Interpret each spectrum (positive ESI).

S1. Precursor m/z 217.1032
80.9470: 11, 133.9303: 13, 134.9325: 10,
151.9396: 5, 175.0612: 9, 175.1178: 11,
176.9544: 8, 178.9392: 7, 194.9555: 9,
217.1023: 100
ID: Reads as inorganic or metal-containing ion. A better scan would help confirm this. Confidence 0.71. Elutes at 12.1 min.

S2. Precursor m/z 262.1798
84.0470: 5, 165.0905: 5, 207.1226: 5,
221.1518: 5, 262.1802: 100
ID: Ion formula probably C16H24NO2+. Confidence 0.88. Elutes at 11.9 min.
Peak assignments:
  262.1802 precursor
  221.1518 C14H21O2+
  165.0905 C10H13O2+

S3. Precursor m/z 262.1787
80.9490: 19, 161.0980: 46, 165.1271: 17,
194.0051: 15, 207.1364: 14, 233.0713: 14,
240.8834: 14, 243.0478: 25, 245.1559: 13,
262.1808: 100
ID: The ion is C16H24NO2+. A better scan would help confirm this. Elutes at 11.9 min.

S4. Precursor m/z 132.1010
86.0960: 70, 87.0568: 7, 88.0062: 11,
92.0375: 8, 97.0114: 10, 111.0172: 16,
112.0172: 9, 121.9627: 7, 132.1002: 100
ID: [M+H]+ of C6H13NO2; a weak lead is Leucine, CC(C)CC(N)C(=O)O or something close to it. A better scan would help confirm this. Confidence 0.64. Elutes at 12.0 min.
Ranked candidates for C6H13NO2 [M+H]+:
  Leucine, CC(C)CC(N)C(=O)O: 64%
  Isoleucine, CCC(C)C(N)C(=O)O: 5%
  other: 31%
Peak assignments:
  132.1002 precursor
  86.0960 C5H12N+

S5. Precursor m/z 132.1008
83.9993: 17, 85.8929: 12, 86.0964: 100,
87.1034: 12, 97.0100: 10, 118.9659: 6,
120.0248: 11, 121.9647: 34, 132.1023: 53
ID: [M+H]+ of C6H13NO2; a weak lead is Leucine, CC(C)CC(N)C(=O)O or something close to it. A better scan would help confirm this. Confidence 0.64. Elutes at 11.9 min.
Ranked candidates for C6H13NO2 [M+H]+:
  Leucine, CC(C)CC(N)C(=O)O: 64%
  Isoleucine, CCC(C)C(N)C(=O)O: 5%
  other: 31%
Peak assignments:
  132.1023 precursor
  86.0964 C5H12N+

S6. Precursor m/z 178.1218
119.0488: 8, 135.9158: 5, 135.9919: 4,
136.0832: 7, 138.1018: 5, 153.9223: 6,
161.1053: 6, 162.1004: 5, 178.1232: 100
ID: Ion formula probably C11H16NO+. A better scan would help confirm this. Elutes at 11.9 min.

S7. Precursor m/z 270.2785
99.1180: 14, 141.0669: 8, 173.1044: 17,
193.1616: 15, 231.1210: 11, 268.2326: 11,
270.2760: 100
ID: The ion is C17H36NO+. A better scan would help confirm this. Elutes at 12.1 min.

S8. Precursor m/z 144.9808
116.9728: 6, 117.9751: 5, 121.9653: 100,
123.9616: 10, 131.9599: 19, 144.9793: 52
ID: Reads as inorganic or metal-containing ion. Confidence 0.80. Elutes at 12.0 min.

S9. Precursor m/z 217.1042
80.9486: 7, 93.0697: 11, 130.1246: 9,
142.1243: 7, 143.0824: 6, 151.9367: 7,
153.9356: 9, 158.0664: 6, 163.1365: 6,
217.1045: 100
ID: Reads as inorganic or metal-containing ion. A better scan would help confirm this. Confidence 0.78. Elutes at 12.1 min.

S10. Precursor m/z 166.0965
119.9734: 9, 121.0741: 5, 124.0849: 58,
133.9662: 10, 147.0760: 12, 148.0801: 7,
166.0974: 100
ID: Ion formula probably C8H12N3O+. A better scan would help confirm this. Elutes at 11.9 min.

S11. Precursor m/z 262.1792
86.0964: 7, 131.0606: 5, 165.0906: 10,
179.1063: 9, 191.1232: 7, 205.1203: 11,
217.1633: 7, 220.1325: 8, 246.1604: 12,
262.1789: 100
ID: Ion formula probably C16H24NO2+. Confidence 0.80. Elutes at 12.0 min.
Ranked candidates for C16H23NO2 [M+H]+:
  C=CCC1NC(C)(C)Cc2cc(OC)c(OC)cc21: 26%
  other: 74%
Peak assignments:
  262.1789 precursor
  246.1604 C16H22O2+•
  220.1325 C13H18NO2+
  205.1203 C13H17O2+
  179.1063 C11H15O2+
  165.0906 C10H13O2+
  86.0964 C5H12N+

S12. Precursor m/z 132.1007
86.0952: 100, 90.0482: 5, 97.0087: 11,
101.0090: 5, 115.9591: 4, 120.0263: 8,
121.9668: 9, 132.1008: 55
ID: [M+H]+ of C6H13NO2; a weak lead is Leucine, CC(C)CC(N)C(=O)O or something close to it. Confidence 0.51. Elutes at 11.9 min.
Ranked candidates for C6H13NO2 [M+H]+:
  Leucine, CC(C)CC(N)C(=O)O: 51%
  Isoleucine, CCC(C)C(N)C(=O)O: 7%
  other: 42%
Peak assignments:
  132.1008 precursor
  86.0952 C5H12N+

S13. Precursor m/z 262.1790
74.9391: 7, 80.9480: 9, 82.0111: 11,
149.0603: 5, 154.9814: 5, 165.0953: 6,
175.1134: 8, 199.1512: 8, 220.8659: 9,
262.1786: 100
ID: Ion formula probably C16H24NO2+. A better scan would help confirm this. Elutes at 12.0 min.

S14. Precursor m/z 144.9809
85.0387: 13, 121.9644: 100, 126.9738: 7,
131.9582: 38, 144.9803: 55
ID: Reads as inorganic or metal-containing ion. Confidence 0.80. Elutes at 12.0 min.

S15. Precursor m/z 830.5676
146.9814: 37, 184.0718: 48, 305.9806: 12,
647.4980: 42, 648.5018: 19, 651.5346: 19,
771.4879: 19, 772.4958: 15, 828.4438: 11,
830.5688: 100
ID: Tentatively the lipid PC 40:8 (C48H80NO8P, [M+H]+). Confidence 0.58. Elutes at 11.9 min.
Peak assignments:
  830.5688 precursor
  772.4958 C45H73O8P+•
  771.4879 C45H72O8P+
  184.0718 C5H15NO4P+

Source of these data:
Organism: Mus musculus
Acquired on: maXis
Health: autism spectrum disorder model
Data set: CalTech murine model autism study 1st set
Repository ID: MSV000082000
